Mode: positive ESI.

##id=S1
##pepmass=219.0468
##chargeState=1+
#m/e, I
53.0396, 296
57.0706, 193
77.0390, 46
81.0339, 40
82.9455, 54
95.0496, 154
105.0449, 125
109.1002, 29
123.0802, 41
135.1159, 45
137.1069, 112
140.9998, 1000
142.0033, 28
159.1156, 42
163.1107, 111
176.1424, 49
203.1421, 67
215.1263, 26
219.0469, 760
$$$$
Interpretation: Ion formula probably C12H11O2S+. Another ion of the same compound would help confirm this. tR 1111 s. Energy setting: 30.

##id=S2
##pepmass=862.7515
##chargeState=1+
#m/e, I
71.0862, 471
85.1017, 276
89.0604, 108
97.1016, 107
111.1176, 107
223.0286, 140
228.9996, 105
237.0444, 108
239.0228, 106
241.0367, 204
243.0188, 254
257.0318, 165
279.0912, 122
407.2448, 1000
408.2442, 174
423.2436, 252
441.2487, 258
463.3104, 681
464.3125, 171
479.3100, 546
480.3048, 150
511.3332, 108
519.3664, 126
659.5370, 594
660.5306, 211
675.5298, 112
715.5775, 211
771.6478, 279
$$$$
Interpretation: Small ions: 111.1176 C8H15+, 97.1016 C7H13+, 89.0604 C4H9O2+, 85.1017 C6H13+, 71.0862 C5H11+. tR 1100 s. Energy setting: 30.

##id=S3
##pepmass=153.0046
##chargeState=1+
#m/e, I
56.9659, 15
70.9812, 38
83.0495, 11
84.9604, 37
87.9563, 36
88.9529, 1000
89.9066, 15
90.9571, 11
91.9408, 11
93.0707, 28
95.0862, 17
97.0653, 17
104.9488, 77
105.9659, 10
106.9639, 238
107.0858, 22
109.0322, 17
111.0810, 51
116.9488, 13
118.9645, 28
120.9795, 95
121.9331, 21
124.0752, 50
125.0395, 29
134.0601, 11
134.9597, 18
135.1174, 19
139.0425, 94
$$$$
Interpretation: Losses from the precursor: C2H6O to 106.9639. tR 1115 s. Energy setting: 30.

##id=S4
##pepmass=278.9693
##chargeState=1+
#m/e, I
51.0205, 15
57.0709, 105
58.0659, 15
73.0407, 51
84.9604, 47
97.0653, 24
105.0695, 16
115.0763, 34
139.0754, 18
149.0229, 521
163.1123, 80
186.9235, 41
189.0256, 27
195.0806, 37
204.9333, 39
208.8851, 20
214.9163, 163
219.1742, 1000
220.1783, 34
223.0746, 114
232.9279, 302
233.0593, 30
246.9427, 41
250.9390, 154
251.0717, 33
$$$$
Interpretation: Losses from the precursor: C2H4 to 250.9390, C2H6O to 232.9279. tR 1113 s. Energy setting: 30.

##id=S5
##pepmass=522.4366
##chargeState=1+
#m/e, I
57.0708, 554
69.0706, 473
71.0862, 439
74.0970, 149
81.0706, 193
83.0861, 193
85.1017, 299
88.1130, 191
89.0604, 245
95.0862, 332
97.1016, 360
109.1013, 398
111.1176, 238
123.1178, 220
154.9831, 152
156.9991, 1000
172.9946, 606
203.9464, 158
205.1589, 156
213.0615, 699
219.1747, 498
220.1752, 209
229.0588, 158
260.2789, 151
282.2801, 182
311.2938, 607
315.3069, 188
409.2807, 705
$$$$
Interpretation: Small ions: 111.1176 C8H15+, 109.1013 C8H13+, 97.1016 C7H13+, 95.0862 C7H11+, 89.0604 C4H9O2+, 85.1017 C6H13+, 83.0861 C6H11+, 81.0706 C6H9+, 74.0970 C4H12N+, 71.0862 C5H11+, 69.0706 C5H9+. tR 1106 s. Energy setting: 30.

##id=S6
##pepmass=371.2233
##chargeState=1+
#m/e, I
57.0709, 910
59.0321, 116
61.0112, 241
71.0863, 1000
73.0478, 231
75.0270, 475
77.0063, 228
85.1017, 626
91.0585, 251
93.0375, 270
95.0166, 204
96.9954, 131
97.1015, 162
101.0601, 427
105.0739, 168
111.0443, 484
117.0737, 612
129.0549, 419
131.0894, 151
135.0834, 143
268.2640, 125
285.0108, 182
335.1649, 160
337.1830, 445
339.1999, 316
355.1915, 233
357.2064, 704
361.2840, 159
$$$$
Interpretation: Losses from the precursor: CH4O to 339.1999. Small ions: 129.0549 C6H9O3+, 111.0443 C6H7O2+, 101.0601 C5H9O2+, 97.1015 C7H13+, 85.1017 C6H13+, 71.0863 C5H11+. tR 1100 s. Energy setting: 30.

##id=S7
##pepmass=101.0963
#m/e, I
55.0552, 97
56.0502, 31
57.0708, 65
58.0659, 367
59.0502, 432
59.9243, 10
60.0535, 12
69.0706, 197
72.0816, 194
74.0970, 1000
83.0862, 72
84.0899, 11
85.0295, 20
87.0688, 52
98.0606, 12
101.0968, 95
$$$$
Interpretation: Ion formula probably C6H13O+. This spectrum alone may not be enough to confirm it. Some main peaks are unassigned, so the spectrum may be mixed. tR 1114 s. Energy setting: 30.

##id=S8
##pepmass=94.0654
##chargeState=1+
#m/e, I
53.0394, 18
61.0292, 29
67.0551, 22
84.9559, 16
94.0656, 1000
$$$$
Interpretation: Ion formula probably C6H8N+. tR 1108 s. Energy setting: 30.

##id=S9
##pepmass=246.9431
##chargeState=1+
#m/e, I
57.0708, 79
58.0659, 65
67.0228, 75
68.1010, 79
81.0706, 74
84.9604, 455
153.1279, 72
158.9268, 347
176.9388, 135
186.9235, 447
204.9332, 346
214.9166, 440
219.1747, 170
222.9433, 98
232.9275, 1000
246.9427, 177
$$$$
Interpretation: Likely inorganic or metal-containing ion. tR 1108 s. Energy setting: 30.

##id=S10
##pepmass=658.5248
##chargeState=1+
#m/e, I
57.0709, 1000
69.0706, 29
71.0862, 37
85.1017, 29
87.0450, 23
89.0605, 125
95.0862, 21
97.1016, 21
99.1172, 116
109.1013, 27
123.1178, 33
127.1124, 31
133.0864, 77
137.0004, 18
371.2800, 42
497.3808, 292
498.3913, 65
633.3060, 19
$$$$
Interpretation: [M+NH4]+ of C37H68O8; a weak lead is CCCCC(CC)C(=O)OCC(COC(=O)C(CC)CCCC)(COC(=O)C(CC)CCCC)COC(=O)C(CC)CCCC or something close to it. Likely class: Carboxylic acids and derivatives. tR 1106 s. Energy setting: 30.
Ranked candidates for C37H68O8 [M+NH4]+: CCCCC(CC)C(=O)OCC(COC(=O)C(CC)CCCC)(COC(=O)C(CC)CCCC)COC(=O)C(CC)CCCC: 0.43; CCCC(CCC)C(=O)OCC(COC(=O)C(CCC)CCC)(COC(=O)C(CCC)CCC)COC(=O)C(CCC)CCC: 0.13; CC(C)C(C(=O)OCC(COC(=O)C(C(C)C)C(C)C)(COC(=O)C(C(C)C)C(C)C)COC(=O)C(C(C)C)C(C)C)C(C)C: 0.05; [3-octanoyloxy-2,2-bis(octanoyloxymethyl)propyl] octanoate, CCCCCCCC(=O)OCC(COC(=O)CCCCCCC)(COC(=O)CCCCCCC)COC(=O)CCCCCCC: 0.04; none of these: 0.35
Peaks: 57.0709 = C4H9+; 99.1172 = C7H15+; 371.2800 = C21H39O5+

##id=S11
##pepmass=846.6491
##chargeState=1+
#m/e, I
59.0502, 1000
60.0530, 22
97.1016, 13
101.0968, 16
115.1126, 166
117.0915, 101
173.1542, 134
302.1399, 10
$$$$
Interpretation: Small ions: 173.1542 C10H21O2+, 117.0915 C6H13O2+, 115.1126 C7H15O+. tR 1099 s. Energy setting: 30.

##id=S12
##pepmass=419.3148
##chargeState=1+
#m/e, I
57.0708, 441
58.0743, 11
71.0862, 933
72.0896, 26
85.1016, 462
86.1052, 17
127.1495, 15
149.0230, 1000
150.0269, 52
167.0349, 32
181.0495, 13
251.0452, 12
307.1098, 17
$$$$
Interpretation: Small ions: 85.1016 C6H13+, 71.0862 C5H11+. tR 1108 s. Energy setting: 30.

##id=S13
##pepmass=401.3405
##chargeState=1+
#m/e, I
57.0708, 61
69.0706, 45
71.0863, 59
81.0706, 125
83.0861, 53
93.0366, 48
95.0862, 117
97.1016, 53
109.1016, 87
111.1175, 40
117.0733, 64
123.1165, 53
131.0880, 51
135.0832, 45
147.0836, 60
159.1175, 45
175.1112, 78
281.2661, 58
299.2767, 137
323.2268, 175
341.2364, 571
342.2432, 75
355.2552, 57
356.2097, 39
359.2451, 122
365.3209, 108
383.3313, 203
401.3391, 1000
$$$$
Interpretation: Losses from the precursor: H2O to 383.3313, 2 H2O to 365.3209. Small ions: 159.1175 C12H15+, 111.1175 C8H15+, 109.1016 C8H13+, 97.1016 C7H13+, 95.0862 C7H11+, 83.0861 C6H11+, 81.0706 C6H9+, 71.0863 C5H11+, 69.0706 C5H9+. tR 1101 s. Energy setting: 30.

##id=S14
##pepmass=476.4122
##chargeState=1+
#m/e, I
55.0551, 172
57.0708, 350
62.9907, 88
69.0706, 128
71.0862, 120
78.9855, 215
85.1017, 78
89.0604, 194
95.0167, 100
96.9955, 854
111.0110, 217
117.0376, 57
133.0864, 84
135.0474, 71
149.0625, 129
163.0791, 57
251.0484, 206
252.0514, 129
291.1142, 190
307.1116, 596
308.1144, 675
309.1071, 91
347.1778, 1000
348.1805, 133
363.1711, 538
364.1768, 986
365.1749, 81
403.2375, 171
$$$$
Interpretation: Small ions: 133.0864 C6H13O3+, 89.0604 C4H9O2+, 85.1017 C6H13+, 71.0862 C5H11+, 69.0706 C5H9+. tR 1101 s. Energy setting: 30.

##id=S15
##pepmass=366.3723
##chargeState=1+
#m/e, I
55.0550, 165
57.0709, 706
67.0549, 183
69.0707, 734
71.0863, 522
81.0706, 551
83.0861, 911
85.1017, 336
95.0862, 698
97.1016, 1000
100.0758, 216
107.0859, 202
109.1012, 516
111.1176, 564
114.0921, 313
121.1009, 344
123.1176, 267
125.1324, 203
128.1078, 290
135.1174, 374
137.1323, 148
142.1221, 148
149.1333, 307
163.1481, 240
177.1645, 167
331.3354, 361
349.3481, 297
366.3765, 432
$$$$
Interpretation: Likely formula C24H47NO ([M+H]+, ion C24H48NO+). Likely class: Fatty Acyls. tR 1101 s. Energy setting: 30.
Peaks: 55.0550 = C4H7+; 57.0709 = C4H9+; 67.0549 = C5H7+; 69.0707 = C5H9+; 71.0863 = C5H11+; 81.0706 = C6H9+; 83.0861 = C6H11+; 85.1017 = C6H13+; 95.0862 = C7H11+; 97.1016 = C7H13+; 100.0758 = C5H10NO+; 107.0859 = C8H11+; 109.1012 = C8H13+; 111.1176 = C8H15+; 114.0921 = C6H12NO+; 121.1009 = C9H13+; 123.1176 = C9H15+; 125.1324 = C9H17+; 128.1078 = C7H14NO+; 135.1174 = C10H15+; 137.1323 = C10H17+; 149.1333 = C11H17+; 163.1481 = C12H19+; 177.1645 = C13H21+; 349.3481 = C24H45O+ loss of NH3; 366.3765 = C24H48NO+ precursor

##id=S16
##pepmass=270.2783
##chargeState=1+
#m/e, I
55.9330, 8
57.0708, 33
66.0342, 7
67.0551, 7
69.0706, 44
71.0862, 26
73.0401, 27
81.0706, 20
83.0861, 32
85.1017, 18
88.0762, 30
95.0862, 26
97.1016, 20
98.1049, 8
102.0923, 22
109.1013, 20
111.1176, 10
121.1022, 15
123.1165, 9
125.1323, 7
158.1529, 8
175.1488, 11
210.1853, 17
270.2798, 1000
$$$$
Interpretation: Ion formula probably C17H36NO+. tR 1102 s. Energy setting: 30.
Peaks: 57.0708 = C4H9+; 67.0551 = C5H7+; 69.0706 = C5H9+; 71.0862 = C5H11+; 81.0706 = C6H9+; 83.0861 = C6H11+; 85.1017 = C6H13+; 88.0762 = C4H10NO+; 95.0862 = C7H11+; 97.1016 = C7H13+; 102.0923 = C5H12NO+; 109.1013 = C8H13+; 111.1176 = C8H15+; 121.1022 = C9H13+; 123.1165 = C9H15+; 125.1323 = C9H17+; 270.2798 = C17H36NO+ precursor

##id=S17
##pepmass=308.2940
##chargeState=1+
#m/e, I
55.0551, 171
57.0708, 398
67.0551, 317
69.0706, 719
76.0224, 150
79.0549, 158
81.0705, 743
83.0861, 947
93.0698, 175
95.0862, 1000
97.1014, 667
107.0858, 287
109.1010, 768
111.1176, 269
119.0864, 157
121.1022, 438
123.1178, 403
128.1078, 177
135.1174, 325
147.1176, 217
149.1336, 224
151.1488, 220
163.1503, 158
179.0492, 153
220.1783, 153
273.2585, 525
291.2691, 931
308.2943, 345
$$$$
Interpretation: Tentatively the lipid FA 20:2 amide (C20H37NO, [M+H]+). tR 1107 s. Energy setting: 30.
Peaks: 55.0551 = C4H7+; 57.0708 = C4H9+; 67.0551 = C5H7+; 69.0706 = C5H9+; 79.0549 = C6H7+; 81.0705 = C6H9+; 83.0861 = C6H11+; 93.0698 = C7H9+; 95.0862 = C7H11+; 97.1014 = C7H13+; 107.0858 = C8H11+; 109.1010 = C8H13+; 111.1176 = C8H15+; 119.0864 = C9H11+; 121.1022 = C9H13+; 123.1178 = C9H15+; 128.1078 = C7H14NO+; 135.1174 = C10H15+; 147.1176 = C11H15+; 149.1336 = C11H17+; 151.1488 = C11H19+; 273.2585 = C20H33+ loss of H2O + NH3; 291.2691 = C20H35O+ loss of NH3; 308.2943 = C20H38NO+ precursor

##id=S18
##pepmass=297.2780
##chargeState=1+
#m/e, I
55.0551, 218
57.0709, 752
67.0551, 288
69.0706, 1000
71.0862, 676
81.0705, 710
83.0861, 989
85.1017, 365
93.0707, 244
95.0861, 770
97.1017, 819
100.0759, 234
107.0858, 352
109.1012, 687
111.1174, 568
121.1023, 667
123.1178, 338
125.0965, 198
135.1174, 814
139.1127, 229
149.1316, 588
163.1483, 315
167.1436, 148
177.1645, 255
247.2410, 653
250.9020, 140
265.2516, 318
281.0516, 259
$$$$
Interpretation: Tentatively the lipid FA 18:1 methyl ester (C19H36O2, [M+H]+). tR 1101 s. Energy setting: 30.
Peaks: 55.0551 = C4H7+; 57.0709 = C4H9+; 67.0551 = C5H7+; 69.0706 = C5H9+; 71.0862 = C5H11+; 81.0705 = C6H9+; 83.0861 = C6H11+; 85.1017 = C6H13+; 93.0707 = C7H9+; 95.0861 = C7H11+; 97.1017 = C7H13+; 107.0858 = C8H11+; 109.1012 = C8H13+; 111.1174 = C8H15+; 121.1023 = C9H13+; 123.1178 = C9H15+; 125.0965 = C8H13O+; 135.1174 = C10H15+; 139.1127 = C9H15O+; 163.1483 = C12H19+; 167.1436 = C11H19O+

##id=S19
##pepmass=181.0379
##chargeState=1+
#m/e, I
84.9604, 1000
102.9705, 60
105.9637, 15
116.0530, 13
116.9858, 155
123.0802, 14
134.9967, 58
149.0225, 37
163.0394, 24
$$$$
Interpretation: Likely inorganic or metal-containing ion. tR 1112 s. Energy setting: 30.

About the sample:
Species: Homo sapiens
Acquired on: Agilent 6545 QTOF
Sample: genotype: KDM2B knockdown (shKDM2B); material: breast cancer cells; strain: MDA-MB-231; extract: 80% methanol; chromatography: Reversed phase; Agilent InfityLab Poroshell 120 SB-C18 (100 x 2.1mm, 2.7um)
Study: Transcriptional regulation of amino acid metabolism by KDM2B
